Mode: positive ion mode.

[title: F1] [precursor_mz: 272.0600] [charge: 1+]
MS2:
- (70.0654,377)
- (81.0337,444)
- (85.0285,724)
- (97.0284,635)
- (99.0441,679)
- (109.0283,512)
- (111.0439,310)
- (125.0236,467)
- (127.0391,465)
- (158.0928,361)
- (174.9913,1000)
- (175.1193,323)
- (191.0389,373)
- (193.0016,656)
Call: Low-mass fragments fit 125.0236 C6H5O3+, 85.0285 C4H5O2+, 70.0654 C4H8N+. Often a marker: 70.0654 (proline immonium); isomers are possible. It comes off at 0.4 min.

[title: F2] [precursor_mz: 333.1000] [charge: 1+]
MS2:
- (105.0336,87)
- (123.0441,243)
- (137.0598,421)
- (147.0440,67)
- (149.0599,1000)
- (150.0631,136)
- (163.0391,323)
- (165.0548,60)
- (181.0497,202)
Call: Tentative formulas, best first: C16H18N2O4P+ (90% of fragment height). If right, neutral C16H17N2O4P, [M+H]+. It comes off at 0.6 min.

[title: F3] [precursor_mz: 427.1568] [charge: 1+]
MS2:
- (57.9812,26)
- (137.0597,52) [C8H9O2+]
- (140.0682,252)
- (189.0519,124) [C9H10NaO3+]
- (225.1098,257) [C10H18NaO4+]
- (226.1131,34)
- (226.1908,28)
- (229.0376,35)
- (255.1214,102)
- (265.1039,304) [C12H18NaO5+ (loss of C6H10O5)]
- (268.1243,28)
- (279.8740,28)
- (352.1100,39)
- (427.1559,1000) [precursor]
Call: Likely formula C18H28O10 ([M+Na]+, ion C18H28NaO10+). A better scan would help confirm this. Confidence 0.74. It comes off at 1.3 min.

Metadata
Organism: Homo sapiens
MS platform: Q Exactive
Study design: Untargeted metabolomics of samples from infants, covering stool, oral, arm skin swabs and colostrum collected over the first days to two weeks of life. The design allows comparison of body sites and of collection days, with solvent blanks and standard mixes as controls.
Run details: material: arm skin swab; extract: ethanol-water (9:1); time: day 2; method: C18 reverse phase, positive ESI, Q Exactive
